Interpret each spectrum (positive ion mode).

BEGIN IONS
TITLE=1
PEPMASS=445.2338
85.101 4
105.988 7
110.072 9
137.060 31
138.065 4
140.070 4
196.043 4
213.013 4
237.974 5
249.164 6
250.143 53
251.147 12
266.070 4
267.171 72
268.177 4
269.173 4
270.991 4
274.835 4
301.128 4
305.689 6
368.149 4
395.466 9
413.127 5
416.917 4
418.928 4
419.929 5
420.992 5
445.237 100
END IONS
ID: Likely formula C24H32N2O6 ([M+H]+, ion C24H33N2O6+). Estimated probability 0.80. Eluted at 3.1 min.
Peak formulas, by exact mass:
- 85.101 = C6H13+
- 137.060 = C8H9O2+
- 140.070 = C7H10NO2+
- 249.164 = C19H21+
- 250.143 = C14H20NO3+
- 267.171 = C14H23N2O3+
- 268.177 = C11H26NO6+
- 368.149 = C21H22NO5+
- 445.237 = C24H33N2O6+ precursor
Structure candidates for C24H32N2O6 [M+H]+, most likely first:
- JBIR-94, COc1cc(CCC(=O)NCCCCNC(=O)CCc2ccc(O)c(OC)c2)ccc1O (0.39)
- not listed (0.61)

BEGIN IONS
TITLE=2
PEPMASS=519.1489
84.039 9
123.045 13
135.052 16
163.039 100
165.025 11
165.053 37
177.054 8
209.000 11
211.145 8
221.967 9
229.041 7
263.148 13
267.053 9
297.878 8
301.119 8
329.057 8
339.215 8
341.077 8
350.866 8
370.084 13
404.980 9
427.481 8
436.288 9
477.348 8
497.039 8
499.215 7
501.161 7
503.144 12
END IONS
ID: Tentative composition C25H27O12+. Estimated probability 0.53. Eluted at 2.9 min.
Peak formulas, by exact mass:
- 123.045 = C7H7O2+
- 163.039 = C9H7O3+
- 177.054 = C10H9O3+

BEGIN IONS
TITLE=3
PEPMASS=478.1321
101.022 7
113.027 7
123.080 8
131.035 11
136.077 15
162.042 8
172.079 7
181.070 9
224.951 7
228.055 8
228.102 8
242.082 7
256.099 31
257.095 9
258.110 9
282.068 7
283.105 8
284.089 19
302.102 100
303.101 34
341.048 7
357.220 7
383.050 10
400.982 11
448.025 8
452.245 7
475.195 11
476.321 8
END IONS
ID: Tentative composition C22H24NO11+. A better scan would help confirm this. Estimated probability 0.85. Eluted at 3.0 min.
Peak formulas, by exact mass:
- 101.022 = C4H5O3+
- 123.080 = C8H11O+
- 131.035 = C5H7O4+
- 136.077 = C8H10NO+
- 181.070 = C6H13O6+
- 224.951 = C4HO11+
- 228.102 = C14H14NO2+
- 242.082 = C14H12NO3+
- 256.099 = C15H14NO3+
- 257.095 = C19H13O+
- 302.102 = C16H16NO5+
- 303.101 = C20H15O3+
- 341.048 = C14H13O10+

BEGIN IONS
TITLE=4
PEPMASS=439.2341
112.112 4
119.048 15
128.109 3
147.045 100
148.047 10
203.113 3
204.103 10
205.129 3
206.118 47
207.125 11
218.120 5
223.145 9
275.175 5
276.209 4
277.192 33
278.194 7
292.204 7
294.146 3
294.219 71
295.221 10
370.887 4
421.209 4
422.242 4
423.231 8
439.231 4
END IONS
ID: Tentative formulas, best first: C24H31N4O4+ 0.22. Eluted at 2.7 min.

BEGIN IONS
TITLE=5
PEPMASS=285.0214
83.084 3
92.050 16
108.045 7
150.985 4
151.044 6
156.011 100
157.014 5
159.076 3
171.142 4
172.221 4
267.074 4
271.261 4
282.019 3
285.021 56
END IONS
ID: [M+H]+ of C10H9ClN4O2S, probably Sulfachloropyridazine, Nc1ccc(S(=O)(=O)Nc2ccc(Cl)nn2)cc1. Class: Benzene and substituted derivatives. Estimated probability 0.85. Eluted at 2.5 min.
Peak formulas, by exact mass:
- 92.050 = C6H6N+ from *c1ccc(N)cc1
- 108.045 = C6H6NO+
- 156.011 = C6H6NO2S+ from *S(=O)(=O)c1ccc(N)cc1
- 285.021 = C10H10ClN4O2S+ precursor
Structure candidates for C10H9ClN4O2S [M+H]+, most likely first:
- Sulfachloropyridazine, Nc1ccc(S(=O)(=O)Nc2ccc(Cl)nn2)cc1 (0.85)
- Sulfaclozine, Nc1ccc(S(=O)(=O)Nc2cncc(Cl)n2)cc1 (0.04)
- not listed (0.11)

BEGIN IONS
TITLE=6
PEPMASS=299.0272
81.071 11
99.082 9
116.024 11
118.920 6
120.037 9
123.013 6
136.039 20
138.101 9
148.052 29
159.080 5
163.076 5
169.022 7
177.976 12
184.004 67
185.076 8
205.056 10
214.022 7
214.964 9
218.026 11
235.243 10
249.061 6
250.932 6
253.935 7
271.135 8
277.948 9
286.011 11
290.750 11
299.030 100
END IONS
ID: Small ions: 81.071 C6H9+. Tentative formulas, best first: C10H11N4O3S2+ 0.23. Eluted at 2.5 min.

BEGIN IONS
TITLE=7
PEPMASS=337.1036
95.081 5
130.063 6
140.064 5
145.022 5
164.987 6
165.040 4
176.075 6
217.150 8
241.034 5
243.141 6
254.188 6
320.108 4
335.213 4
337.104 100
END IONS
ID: Tentative composition C18H18NaO5+. Another ion of the same compound would help confirm this. Eluted at 2.2 min.

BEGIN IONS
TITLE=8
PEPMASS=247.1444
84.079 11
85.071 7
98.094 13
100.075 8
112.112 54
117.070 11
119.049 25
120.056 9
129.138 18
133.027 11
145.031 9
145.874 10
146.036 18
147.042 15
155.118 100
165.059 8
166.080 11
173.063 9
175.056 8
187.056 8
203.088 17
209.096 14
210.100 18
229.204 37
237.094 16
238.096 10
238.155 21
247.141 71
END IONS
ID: Small ions: 117.070 C9H9+, 112.112 C7H14N+. Eluted at 2.5 min.

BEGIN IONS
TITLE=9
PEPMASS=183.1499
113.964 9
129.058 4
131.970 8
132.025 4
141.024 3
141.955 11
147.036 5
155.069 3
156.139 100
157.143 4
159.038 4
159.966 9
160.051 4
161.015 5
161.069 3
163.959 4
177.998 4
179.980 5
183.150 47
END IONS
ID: Likely formula C10H18N2O ([M+H]+, ion C10H19N2O+). A better scan would help confirm this. Estimated probability 0.86. Eluted at 3.0 min.
Peak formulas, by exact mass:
- 156.139 = C9H18NO+
- 183.150 = C10H19N2O+ precursor

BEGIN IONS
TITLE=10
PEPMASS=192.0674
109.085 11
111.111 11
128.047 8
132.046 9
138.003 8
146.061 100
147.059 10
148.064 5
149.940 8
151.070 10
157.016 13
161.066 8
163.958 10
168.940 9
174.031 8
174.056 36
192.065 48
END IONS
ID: [M+H]+ of C10H9NO3; best candidate, uncertain: (2-oxo-2,3-dihydro-1H-indol-3-yl)acetic acid, O=C(O)CC1C(O)=Nc2ccccc21. A better scan would help confirm this. Estimated probability 0.54. Eluted at 2.2 min.
Peak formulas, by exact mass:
- 146.061 = C9H8NO+
- 174.056 = C10H8NO2+
- 192.065 = C10H10NO3+ precursor
Structure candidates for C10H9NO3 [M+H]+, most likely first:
- (2-oxo-2,3-dihydro-1H-indol-3-yl)acetic acid, O=C(O)CC1C(O)=Nc2ccccc21 (0.54)
- 5-hydroxyindole-3-acetic acid, O=C(O)Cc1c[nH]c2ccc(O)cc12 (0.04)
- not listed (0.42)

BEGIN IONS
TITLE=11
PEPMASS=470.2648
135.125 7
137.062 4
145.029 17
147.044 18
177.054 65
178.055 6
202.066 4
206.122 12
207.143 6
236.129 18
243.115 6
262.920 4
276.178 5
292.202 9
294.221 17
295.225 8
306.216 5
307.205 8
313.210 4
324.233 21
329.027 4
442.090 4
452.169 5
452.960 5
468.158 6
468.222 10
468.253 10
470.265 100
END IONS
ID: Tentative composition C26H36N3O5+. Estimated probability 0.88. Eluted at 2.7 min.
Peak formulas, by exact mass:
- 145.029 = C9H5O2+
- 147.044 = C9H7O2+
- 177.054 = C10H9O3+
- 202.066 = C15H8N+
- 236.129 = C13H18NO3+
- 243.115 = C19H15+
- 276.178 = C13H26NO5+
- 292.202 = C16H26N3O2+
- 294.221 = C21H28N+
- 306.216 = C17H28N3O2+
- 307.205 = C22H27O+
- 313.210 = C16H29N2O4+
- 324.233 = C22H30NO+
- 470.265 = C26H36N3O5+ precursor

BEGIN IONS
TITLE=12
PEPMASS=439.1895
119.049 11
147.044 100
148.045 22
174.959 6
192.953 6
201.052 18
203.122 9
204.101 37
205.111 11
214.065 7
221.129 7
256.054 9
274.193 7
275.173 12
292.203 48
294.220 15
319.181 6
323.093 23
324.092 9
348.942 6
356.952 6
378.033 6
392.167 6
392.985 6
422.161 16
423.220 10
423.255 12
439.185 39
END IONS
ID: Tentative composition C24H27N2O6+. A better scan would help confirm this. Estimated probability 0.67. Eluted at 2.7 min.
Peak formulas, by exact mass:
- 119.049 = C8H7O+
- 147.044 = C9H7O2+
- 201.052 = C7H9N2O5+
- 204.101 = C12H14NO2+
- 221.129 = C12H17N2O2+
- 319.181 = C21H23N2O+
- 323.093 = C19H15O5+
- 422.161 = C24H24NO6+
- 439.185 = C24H27N2O6+ precursor

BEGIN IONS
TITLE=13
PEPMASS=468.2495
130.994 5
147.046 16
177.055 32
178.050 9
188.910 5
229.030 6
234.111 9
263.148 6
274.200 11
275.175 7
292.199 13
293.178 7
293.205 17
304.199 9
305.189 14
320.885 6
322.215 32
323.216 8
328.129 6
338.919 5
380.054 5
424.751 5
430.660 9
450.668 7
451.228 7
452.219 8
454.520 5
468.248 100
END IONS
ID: [M+H]+ of C26H33N3O5; a weak lead is COc1cc(C=CC(=O)N(CCCN)CCCCNC(=O)C=Cc2ccc(O)cc2)ccc1O or something close to it. Estimated probability 0.51. Eluted at 2.8 min.
Peak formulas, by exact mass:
- 177.055 = C10H9O3+
- 178.050 = C9H8NO3+
- 234.111 = C13H16NO3+
- 274.200 = C14H28NO4+
- 275.175 = C16H23N2O2+
- 328.129 = C17H18N3O4+
- 452.219 = C25H30N3O5+
- 468.248 = C26H34N3O5+ precursor
Structure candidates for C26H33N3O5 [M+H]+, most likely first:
- COc1cc(C=CC(=O)N(CCCN)CCCCNC(=O)C=Cc2ccc(O)cc2)ccc1O (0.18)
- COc1cc(C=CC(=O)NCCCNCCCCNC(=O)C=Cc2ccc(O)cc2)ccc1O (0.15)
- COc1cc(C=CC(=O)NCCCCN(CCCN)C(=O)C=Cc2ccc(O)cc2)ccc1O (0.09)
- COc1cc(C=CC(=O)NCCCN(CCCCN)C(=O)C=Cc2ccc(O)cc2)ccc1O (0.08)
- not listed (0.50)

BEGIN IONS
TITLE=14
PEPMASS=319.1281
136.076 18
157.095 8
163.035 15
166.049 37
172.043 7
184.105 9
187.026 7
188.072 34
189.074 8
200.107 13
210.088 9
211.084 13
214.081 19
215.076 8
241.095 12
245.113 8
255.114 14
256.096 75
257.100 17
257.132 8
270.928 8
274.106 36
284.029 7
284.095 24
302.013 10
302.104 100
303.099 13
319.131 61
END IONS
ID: Tentative composition C16H19N2O5+. Estimated probability 0.53. Eluted at 3.2 min.
Peak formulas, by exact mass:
- 136.076 = C8H10NO+
- 163.035 = C4H7N2O5+
- 166.049 = C8H8NO3+
- 188.072 = C11H10NO2+
- 200.107 = C13H14NO+
- 255.114 = C15H15N2O2+
- 256.096 = C15H14NO3+
- 274.106 = C15H16NO4+
- 302.104 = C16H16NO5+
- 303.099 = C15H15N2O5+
- 319.131 = C16H19N2O5+ precursor

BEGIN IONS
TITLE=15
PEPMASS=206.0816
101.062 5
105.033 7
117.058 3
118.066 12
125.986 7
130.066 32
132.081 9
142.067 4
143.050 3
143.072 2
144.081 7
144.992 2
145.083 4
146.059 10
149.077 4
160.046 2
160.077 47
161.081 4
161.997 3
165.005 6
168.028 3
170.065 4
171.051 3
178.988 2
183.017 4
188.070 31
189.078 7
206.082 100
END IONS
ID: [M+H]+ of C11H11NO3, probably Indolelactic acid, O=C(O)C(O)Cc1c[nH]c2ccccc12. Class: Indoles and derivatives. Estimated probability 0.87. Eluted at 2.5 min.
Peak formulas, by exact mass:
- 105.033 = C7H5O+
- 118.066 = C8H8N+ from *c1c[nH]c2ccccc12
- 130.066 = C9H8N+ indolylmethyl (quinolinium)
- 132.081 = C9H10N+ from *Cc1c[nH]c2ccccc12
- 142.067 = C10H8N+
- 143.050 = C10H7O+
- 144.081 = C10H10N+
- 146.059 = C9H8NO+
- 188.070 = C11H10NO2+
- 206.082 = C11H12NO3+ precursor
Structure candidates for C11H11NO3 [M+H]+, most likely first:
- Indolelactic acid, O=C(O)C(O)Cc1c[nH]c2ccccc12 (0.87)
- not listed (0.13)

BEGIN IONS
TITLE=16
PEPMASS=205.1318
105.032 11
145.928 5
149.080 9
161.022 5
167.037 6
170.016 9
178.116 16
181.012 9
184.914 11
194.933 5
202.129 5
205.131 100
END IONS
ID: Tentative composition C10H18N2NaO+. A better scan would help confirm this. Eluted at 3.0 min.

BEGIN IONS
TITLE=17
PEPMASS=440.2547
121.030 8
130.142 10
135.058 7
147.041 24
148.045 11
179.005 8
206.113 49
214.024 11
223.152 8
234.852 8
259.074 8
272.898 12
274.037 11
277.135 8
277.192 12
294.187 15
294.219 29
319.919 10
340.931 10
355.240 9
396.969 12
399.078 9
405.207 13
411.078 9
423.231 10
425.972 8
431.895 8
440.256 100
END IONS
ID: Tentative composition C25H34N3O4+. Eluted at 2.5 min.

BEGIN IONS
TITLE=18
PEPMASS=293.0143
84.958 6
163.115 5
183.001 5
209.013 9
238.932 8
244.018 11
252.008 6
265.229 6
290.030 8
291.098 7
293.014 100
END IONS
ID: Tentative composition C9H10N4NaO2S2+. A better scan would help confirm this. Eluted at 2.2 min.

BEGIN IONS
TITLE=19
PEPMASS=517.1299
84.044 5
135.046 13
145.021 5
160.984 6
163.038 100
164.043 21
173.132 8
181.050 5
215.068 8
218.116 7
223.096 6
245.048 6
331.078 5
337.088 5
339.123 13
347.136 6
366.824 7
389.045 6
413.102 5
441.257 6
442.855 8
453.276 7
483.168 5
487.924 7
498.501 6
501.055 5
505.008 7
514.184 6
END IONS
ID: Likely formula C25H24O12 ([M+H]+, ion C25H25O12+). A better scan would help confirm this. Estimated probability 0.73. Eluted at 3.1 min.
Peak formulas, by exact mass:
- 163.038 = C9H7O3+
- 173.132 = C13H17+
- 181.050 = C9H9O4+
- 223.096 = C12H15O4+
- 337.088 = C23H13O3+
- 339.123 = C20H19O5+
Structure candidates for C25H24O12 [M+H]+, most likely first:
- Isochlorogenic acid A, O=C(C=Cc1ccc(O)c(O)c1)OC1CC(O)(C(=O)O)CC(OC(=O)C=Cc2ccc(O)c(O)c2)C1O (0.06)
- 3,4-di-O-caffeoylquinic acid, O=C(C=Cc1ccc(O)c(O)c1)OC1CC(O)(C(=O)O)CC(O)C1OC(=O)C=Cc1ccc(O)c(O)c1 (0.03)
- O=C(C=Cc1ccc(O)c(O)c1)OC1CC(O)(C(=O)O)CC(O)C1OC(=O)C=Cc1cc(O)cc(O)c1 (0.03)
- not listed (0.88)

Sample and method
Organism or sample type: Homo sapiens
Acquired on: impact
Clinical group: healthy
Time: day 18
Extract: ethanol-water (9:1)
Method: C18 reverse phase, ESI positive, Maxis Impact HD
Material: feces
Dataset: Malawi Legume Study
